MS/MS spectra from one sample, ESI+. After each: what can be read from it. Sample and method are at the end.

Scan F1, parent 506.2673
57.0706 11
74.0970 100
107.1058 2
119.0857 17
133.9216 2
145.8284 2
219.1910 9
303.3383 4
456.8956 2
Low-mass fragments fit 119.0857 C9H11+, 74.0970 C4H12N+. Ranked ion formulas (unconfirmed): C27H41NO6P+ 0.29. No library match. Retention time: 5.6 min.

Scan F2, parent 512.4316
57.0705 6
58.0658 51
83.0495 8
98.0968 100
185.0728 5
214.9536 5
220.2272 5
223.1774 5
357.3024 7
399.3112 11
Low-mass fragments fit 98.0968 C6H12N+, 83.0495 C5H7O+. Formula: undetermined. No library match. Retention time: 5.4 min.

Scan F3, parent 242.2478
57.0706 11 C4H9+ (loss of C11H23NO)
69.0706 2 C5H9+ (loss of C10H23NO)
71.0496 1 C4H7O+ (loss of C11H25N)
71.0860 3 C5H11+ (loss of C10H21NO)
74.0609 4 C3H8NO+ (loss of C12H24)
74.0648 1
83.0860 2 C6H11+ (loss of C9H21NO)
85.1019 2 C6H13+ (loss of C9H19NO)
88.0762 14 C4H10NO+ (loss of C11H22)
95.0856 1 C7H11+ (loss of C8H21NO)
102.0919 9 C5H12NO+ (loss of C10H20)
116.1071 2 C6H14NO+ (loss of C9H18)
130.1223 1 C7H16NO+ (loss of C8H16)
219.1052 1
219.1300 3
242.2479 100 C15H32NO+ (precursor)
Tentatively Pentadecanamide, CCCCCCCCCCCCCCC(N)=O or a related isomer (C15H31NO, [M+H]+). Likely class: Fatty Acyls. Retention time: 5.8 min.
Ranked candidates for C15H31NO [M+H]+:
  Pentadecanamide, CCCCCCCCCCCCCCC(N)=O (29%)
  not listed (71%)

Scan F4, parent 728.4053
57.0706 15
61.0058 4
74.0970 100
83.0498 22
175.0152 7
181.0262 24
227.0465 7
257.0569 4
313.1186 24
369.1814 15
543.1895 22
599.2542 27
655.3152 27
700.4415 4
Low-mass fragments fit 83.0498 C5H7O+, 74.0970 C4H12N+. Formula: undetermined. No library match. Retention time: 5.5 min.

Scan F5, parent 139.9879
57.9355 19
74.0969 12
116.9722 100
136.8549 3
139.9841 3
Reads as inorganic or metal-containing ion. A better scan would help confirm this. Retention time: 5.4 min.

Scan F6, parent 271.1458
55.0547 3
56.8916 3
57.0341 3
57.0705 43 C4H9+
69.0703 4
71.0494 2
81.0703 4
83.0861 3
91.0546 4 C7H7+ (loss of C7H17O3P)
95.0493 11
95.0858 4
109.1012 3
147.1169 6 C11H15+ (loss of C3H9O3P)
159.0206 100 C6H8O3P+ (loss of C8H16)
193.9578 3
215.0835 14 C10H16O3P+ (loss of C4H8)
219.2098 8
219.2371 8
Likely formula C14H23O3P ([M+H]+, ion C14H24O3P+). Likely class: Benzene and substituted derivatives. Retention time: 5.5 min.
Ranked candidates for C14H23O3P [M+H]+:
  (2,4-ditert-butylphenyl) dihydrogen phosphite, CC(C)(C)c1ccc(OP(O)O)c(C(C)(C)C)c1 (36%)
  not listed (64%)

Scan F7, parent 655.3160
55.0549 11 C4H7+
57.0706 22 C4H9+
83.0497 100 C5H7O+
129.0697 6 C10H9+
147.0802 6 C10H11O+
147.1165 9 C11H15+
175.0155 44 C6H8O4P+
181.0260 85 C5H10O5P+
221.2196 4
227.0466 39 C10H12O4P+
231.0774 6
239.0462 5
257.0569 11 C11H14O5P+
283.1097 18 C14H20O4P+
313.1199 88 C15H22O5P+
331.1291 6
369.1823 50 C19H30O5P+
487.1288 16 C21H29O9P2+ (loss of C12H24)
543.1904 80 C25H37O9P2+ (loss of C8H16)
543.2864 3
599.2529 47 C29H45O9P2+ (loss of C4H8)
655.3075 9
Ion formula probably C33H53O9P2+. Retention time: 5.6 min.
Ranked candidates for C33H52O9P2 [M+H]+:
  CC(C)(C)c1ccc(OP(=O)(O)OCC2(CO)COP(=O)(Oc3ccc(C(C)(C)C)cc3C(C)(C)C)OC2)c(C(C)(C)C)c1 (in silico) (13%)
  not listed (87%)

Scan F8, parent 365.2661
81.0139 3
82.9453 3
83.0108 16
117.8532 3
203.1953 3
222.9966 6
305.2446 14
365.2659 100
The ion is C20H38NaO4+. A better scan would help confirm this. Retention time: 6.0 min.

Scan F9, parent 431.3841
57.0704 13 C4H9+
74.0970 100 C4H12N+
146.9159 3
158.9033 4
303.3451 4
350.6674 4
Ion formula probably C24H51N2O4+. Retention time: 5.9 min.

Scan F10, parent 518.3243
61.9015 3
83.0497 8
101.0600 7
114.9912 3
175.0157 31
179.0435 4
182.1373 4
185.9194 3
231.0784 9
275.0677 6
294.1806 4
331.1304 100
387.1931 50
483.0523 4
Ranked ion formulas (unconfirmed): C26H49NO7P+ 0.73; C31H45NNaO4+ 0.09. If right, neutral C26H48NO7P, [M+H]+. If C26H49NO7P+: assigned ions: 387.1931 C19H32O6P+, 331.1304 C15H24O6P+, 275.0677 C11H16O6P+, 231.0784 C10H16O4P+, 175.0157 C6H8O4P+, 101.0600 C5H9O2+, 83.0497 C5H7O+. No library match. Retention time: 5.3 min.

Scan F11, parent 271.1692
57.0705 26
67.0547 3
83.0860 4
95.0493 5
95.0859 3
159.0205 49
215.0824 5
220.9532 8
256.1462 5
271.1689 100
Low-mass fragments fit 95.0859 C7H11+, 95.0493 C6H7O+, 83.0860 C6H11+, 67.0547 C5H7+. Formula: undetermined. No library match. Retention time: 5.4 min.

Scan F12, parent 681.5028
74.0972 4 C4H12N+
81.0190 100 CH5O4+
89.8699 4
89.8763 5
94.0268 24 C3H5NNaO+
122.0571 5 C5H9NNaO+
136.0732 5 C6H11NNaO+
150.0885 20 C7H13NNaO+
164.1046 4 C8H15NNaO+
165.1122 22 C7H17O4+
180.0997 14 C8H15NNaO2+
194.1152 56 C9H17NNaO2+
218.7973 8
218.8235 16
220.7518 5
303.3210 8
323.8932 5
410.0993 4
646.1292 5
Likely formula C18H35NO4 ([2M+Na]+, ion C36H70N2NaO8+). Another ion of the same compound would help confirm this. Retention time: 5.7 min.

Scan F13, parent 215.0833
53.0392 2
57.0706 54 C4H9+ (loss of C6H7O3P)
74.0969 11
83.0858 2
91.0545 6 C7H7+ (loss of C3H9O3P)
95.0495 32
116.0527 3
141.0101 3
159.0205 100 C6H8O3P+ (loss of C4H8)
171.9394 2
215.0845 3 C10H16O3P+ (precursor)
Likely formula C10H15O3P ([M+H]+, ion C10H16O3P+). Retention time: 5.5 min.
Ranked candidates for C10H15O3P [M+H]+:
  tert-butyl(phenoxy)phosphinic acid, CC(C)(C)P(=O)(O)Oc1ccccc1 (16%)
  (2-tert-butylphenyl) dihydrogen phosphite, CC(C)(C)c1ccccc1OP(O)O (4%)
  not listed (80%)

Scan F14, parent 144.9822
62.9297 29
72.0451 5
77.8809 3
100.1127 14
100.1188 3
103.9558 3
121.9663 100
Reads as inorganic or metal-containing ion. Retention time: 5.4 min.

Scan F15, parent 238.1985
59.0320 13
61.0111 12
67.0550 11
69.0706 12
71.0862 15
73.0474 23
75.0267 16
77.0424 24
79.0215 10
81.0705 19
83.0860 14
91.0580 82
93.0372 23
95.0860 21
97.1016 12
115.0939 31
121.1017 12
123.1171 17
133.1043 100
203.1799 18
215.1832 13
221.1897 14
Formula: undetermined. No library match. Retention time: 5.8 min.

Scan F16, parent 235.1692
57.0706 38 C4H9+ (loss of C11H14O2)
95.0860 1
123.0441 3 C7H7O2+ (loss of C8H16)
179.1066 36 C11H15O2+ (loss of C4H8)
218.8362 2
219.1384 1
232.1920 1
235.1692 100 C15H23O2+ (precursor)
Tentatively 3,5-Ditert-butyl-4-hydroxybenzaldehyde, CC(C)(C)c1cc(C=O)cc(C(C)(C)C)c1O (C15H22O2, [M+H]+). Retention time: 5.5 min.
Ranked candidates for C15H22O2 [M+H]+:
  3,5-Ditert-butyl-4-hydroxybenzaldehyde, CC(C)(C)c1cc(C=O)cc(C(C)(C)C)c1O (67%)
  3,5-Di-tert-butylsalicylaldehyde, CC(C)(C)c1cc(C=O)c(O)c(C(C)(C)C)c1 (6%)
  not listed (27%)

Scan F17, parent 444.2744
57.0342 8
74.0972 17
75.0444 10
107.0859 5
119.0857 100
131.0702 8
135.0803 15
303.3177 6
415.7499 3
Ranked ion formulas (unconfirmed): C26H38NO5+ 0.82. If C26H38NO5+: main product ions: 135.0803 C9H11O+, 131.0702 C6H11O3+, 119.0857 C9H11+, 107.0859 C8H11+, 75.0444 C3H7O2+, 74.0972 C4H12N+, 57.0342 C3H5O+. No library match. Retention time: 5.5 min.

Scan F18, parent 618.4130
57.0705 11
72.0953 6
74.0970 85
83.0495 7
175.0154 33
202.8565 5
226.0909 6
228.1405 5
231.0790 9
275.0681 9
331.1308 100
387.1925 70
Low-mass fragments fit 83.0495 C5H7O+, 74.0970 C4H12N+. Formula: undetermined. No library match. Retention time: 5.7 min.

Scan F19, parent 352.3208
55.0549 17 C4H7+
57.0705 27 C4H9+
67.0549 57 C5H7+
69.0704 34 C5H9+
71.0862 14 C5H11+
79.0545 8 C6H7+
81.0704 97 C6H9+
83.0860 31 C6H11+
93.0703 14 C7H9+
95.0859 100 C7H11+
97.1017 13 C7H13+
107.0856 9 C8H11+
109.1015 61 C8H13+
121.1013 16 C9H13+
123.1168 29 C9H15+
135.1169 13 C10H15+
137.1321 10 C10H17+
141.1273 9 C9H17O+
218.1635 9
218.1899 10
317.2816 9
335.2942 41 C22H39O2+ (loss of NH3)
Tentatively the lipid FA 22:3 (C22H38O2, [M+NH4]+). Retention time: 5.9 min.

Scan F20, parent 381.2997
55.0550 50 C4H7+
57.0705 24 C4H9+
67.0549 47 C5H7+
69.0705 100 C5H9+
71.0862 16 C5H11+
79.0546 11 C6H7+
81.0704 67 C6H9+
83.0861 70 C6H11+
93.0703 17 C7H9+
95.0859 84 C7H11+
97.1016 52 C7H13+
100.0761 93
107.0857 16 C8H11+
109.1014 37 C8H13+
111.1170 20 C8H15+
121.1015 27 C9H13+
123.1172 12 C9H15+
135.1171 27 C10H15+
149.1330 14 C11H17+
219.0991 10
265.2516 14
381.2990 34 C23H41O4+ (precursor)
Ion formula probably C23H41O4+. Retention time: 6.0 min.

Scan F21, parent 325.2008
57.0704 10 C4H9+
67.0551 4 C5H7+
69.0258 4
69.0703 5 C5H9+
83.0855 4
111.0449 6 C6H7O2+
153.0544 9 C8H9O3+ (loss of C10H20O2)
191.1070 5 C12H15O2+ (loss of C6H14O3)
200.2293 4
205.0445 4
209.1172 100 C12H17O3+ (loss of C6H12O2)
233.0264 4
237.1122 51 C13H17O4+ (loss of C5H12O)
269.1395 6 C14H21O5+ (loss of C4H8)
Likely formula C18H28O5 ([M+H]+, ion C18H29O5+). Retention time: 5.3 min.

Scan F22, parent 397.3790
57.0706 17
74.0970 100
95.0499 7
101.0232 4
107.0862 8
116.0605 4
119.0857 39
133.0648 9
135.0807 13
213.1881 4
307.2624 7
Ranked ion formulas (unconfirmed): C24H49N2O2+ 0.75. If right, neutral C24H48N2O2, [M+H]+. If C24H49N2O2+: assigned ions: 135.0807 C9H11O+, 133.0648 C9H9O+, 119.0857 C9H11+, 107.0862 C8H11+, 95.0499 C6H7O+, 74.0970 C4H12N+, 57.0706 C4H9+. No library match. Retention time: 5.7 min.

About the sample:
Sample origin: Escherichia coli
MS platform: Q Exactive HF
Treatment: no protein control
Genotype: wild type
Extract: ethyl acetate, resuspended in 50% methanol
Material: cell extract
Strain: BW25113
Title: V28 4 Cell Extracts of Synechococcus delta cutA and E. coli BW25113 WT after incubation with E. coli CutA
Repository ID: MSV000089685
